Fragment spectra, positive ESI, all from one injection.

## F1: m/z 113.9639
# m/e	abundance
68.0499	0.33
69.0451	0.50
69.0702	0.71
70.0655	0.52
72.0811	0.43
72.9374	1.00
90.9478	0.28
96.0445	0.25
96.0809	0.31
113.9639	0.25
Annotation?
Likely iron adduct ion: FeC2H4NO+. (p = 0.97). It comes off at 1.4 min.

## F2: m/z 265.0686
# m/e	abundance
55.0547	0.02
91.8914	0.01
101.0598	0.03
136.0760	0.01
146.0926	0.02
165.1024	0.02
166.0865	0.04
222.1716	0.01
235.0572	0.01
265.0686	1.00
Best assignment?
Neutral losses: CH2O to 235.0572. Ion formula probably C11H14NaO6+. This ion alone may not settle the call. It comes off at 1.4 min.

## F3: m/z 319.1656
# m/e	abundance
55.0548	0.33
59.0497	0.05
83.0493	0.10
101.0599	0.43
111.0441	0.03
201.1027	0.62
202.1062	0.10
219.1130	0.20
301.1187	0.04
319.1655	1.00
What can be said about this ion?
Ion formula probably C17H23N2O4+. This ion alone may not settle the call. (p = 0.60). It comes off at 1.4 min.

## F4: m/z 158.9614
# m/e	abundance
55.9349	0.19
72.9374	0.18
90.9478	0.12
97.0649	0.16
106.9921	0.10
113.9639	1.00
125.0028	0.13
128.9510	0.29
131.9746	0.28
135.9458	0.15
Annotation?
Likely inorganic or metal-containing ion. (p = 0.80). It comes off at 1.4 min.

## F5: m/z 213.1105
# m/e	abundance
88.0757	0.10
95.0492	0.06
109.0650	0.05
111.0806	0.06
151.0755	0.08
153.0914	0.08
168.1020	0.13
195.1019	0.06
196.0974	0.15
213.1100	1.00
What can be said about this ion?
Fragments with one fitting formula: 111.0806 C7H11O+, 109.0650 C7H9O+, 95.0492 C6H7O+, 88.0757 C4H10NO+. No confident formula. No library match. It comes off at 1.4 min.

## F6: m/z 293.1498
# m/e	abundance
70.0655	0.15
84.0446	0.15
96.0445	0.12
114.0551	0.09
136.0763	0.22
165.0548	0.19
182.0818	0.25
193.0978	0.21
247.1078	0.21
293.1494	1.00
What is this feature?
Neutral losses: C2H6O to 247.1078. Ion formula probably C15H21N2O4+. This scan alone may not settle the call. (p = 0.79). It comes off at 1.4 min.

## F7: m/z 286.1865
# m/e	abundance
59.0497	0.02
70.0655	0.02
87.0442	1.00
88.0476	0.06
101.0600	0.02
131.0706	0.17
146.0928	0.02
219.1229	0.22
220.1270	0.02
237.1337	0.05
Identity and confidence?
Ion C11H28NO7+, likely [M+NH4]+ of C11H24O7; structure open. (p = 0.70). It comes off at 1.4 min.
Ranked candidates for C11H24O7 [M+NH4]+: COC(O)COCCOCCOCCOCCO (0.15); none of these (0.85)

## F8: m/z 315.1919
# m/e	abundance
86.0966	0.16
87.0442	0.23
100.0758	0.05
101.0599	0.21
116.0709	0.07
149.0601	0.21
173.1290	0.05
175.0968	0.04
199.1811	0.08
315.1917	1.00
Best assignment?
Ion formula probably C15H27N2O5+. (p = 0.53). It comes off at 1.4 min.

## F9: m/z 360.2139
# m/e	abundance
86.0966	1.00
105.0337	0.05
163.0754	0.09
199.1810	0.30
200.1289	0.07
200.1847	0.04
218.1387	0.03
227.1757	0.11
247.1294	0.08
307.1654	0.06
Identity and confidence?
Ion C16H30N3O6+, likely [M+H]+ of C16H29N3O6; structure open. (p = 0.96). It comes off at 1.5 min.
Ranked candidates for C16H29N3O6 [M+H]+: Ile-Ile-Asp, CCC(C)C(N)C(=O)NC(C(=O)NC(CC(=O)O)C(=O)O)C(C)CC (0.11); Ile-Leu-Asp, CCC(C)C(N)C(=O)NC(CC(C)C)C(=O)NC(CC(=O)O)C(=O)O (0.09); Leu-Ile-Asp, CCC(C)C(NC(=O)C(N)CC(C)C)C(=O)NC(CC(=O)O)C(=O)O (0.08); Leu-Leu-Asp, CC(C)CC(N)C(=O)NC(CC(C)C)C(=O)NC(CC(=O)O)C(=O)O (0.06); none of these (0.66)

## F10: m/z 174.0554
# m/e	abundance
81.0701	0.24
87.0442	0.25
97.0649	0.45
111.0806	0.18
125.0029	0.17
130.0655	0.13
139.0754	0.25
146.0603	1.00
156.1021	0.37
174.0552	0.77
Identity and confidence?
Neutral losses: CO to 146.0603, CO2 to 130.0655. Ion C10H8NO2+, likely [M+H]+ of C10H7NO2; structure open. It comes off at 1.5 min.

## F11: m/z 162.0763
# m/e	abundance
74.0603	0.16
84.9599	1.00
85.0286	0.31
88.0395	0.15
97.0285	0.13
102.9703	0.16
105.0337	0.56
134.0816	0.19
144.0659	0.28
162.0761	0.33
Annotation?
Neutral losses: H2O to 144.0659, CO to 134.0816. The ion is C6H12NO4+. It comes off at 1.5 min.

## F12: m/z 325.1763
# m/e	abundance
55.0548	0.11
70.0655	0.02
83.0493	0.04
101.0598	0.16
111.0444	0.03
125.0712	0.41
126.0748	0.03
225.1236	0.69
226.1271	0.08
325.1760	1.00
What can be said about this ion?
Ion formula probably C16H25N2O5+. This scan alone may not settle the call. (p = 0.74). It comes off at 1.5 min.

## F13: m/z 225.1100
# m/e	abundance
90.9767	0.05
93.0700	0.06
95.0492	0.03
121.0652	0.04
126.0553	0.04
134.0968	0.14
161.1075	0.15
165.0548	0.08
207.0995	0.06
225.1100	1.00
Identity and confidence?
Neutral losses: H2O to 207.0995. Fragments with one fitting formula: 161.1075 C10H13N2+, 134.0968 C9H12N+. No confident formula. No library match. It comes off at 1.5 min.

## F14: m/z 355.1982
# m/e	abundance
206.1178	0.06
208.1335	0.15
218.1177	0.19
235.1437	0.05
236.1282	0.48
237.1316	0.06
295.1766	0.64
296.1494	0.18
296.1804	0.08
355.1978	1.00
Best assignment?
Neutral losses: C2H4O2 to 295.1766. Ranked ion formulas (unconfirmed): C16H27N4O5+ (score 0.24, explains 85%). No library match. It comes off at 1.5 min.

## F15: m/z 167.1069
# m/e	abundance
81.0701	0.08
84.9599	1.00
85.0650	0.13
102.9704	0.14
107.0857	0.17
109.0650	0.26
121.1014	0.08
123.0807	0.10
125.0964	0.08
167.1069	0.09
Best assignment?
Neutral losses: C2H4O2 to 107.0857. Peaks explained: 123.0807 C8H11O+, 109.0650 C7H9O+, 107.0857 C8H11+, 85.0650 C5H9O+. Ion C10H15O2+, likely [M+H]+ of C10H14O2; structure open. Much of the strong signal is not assigned to this ion. It comes off at 1.5 min.

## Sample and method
Sample origin: Homo sapiens
Instrument: Q Exactive
Study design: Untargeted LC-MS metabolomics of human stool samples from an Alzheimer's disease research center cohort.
Material: stool
Title: U19 Stanford ADRC Samples
Accession: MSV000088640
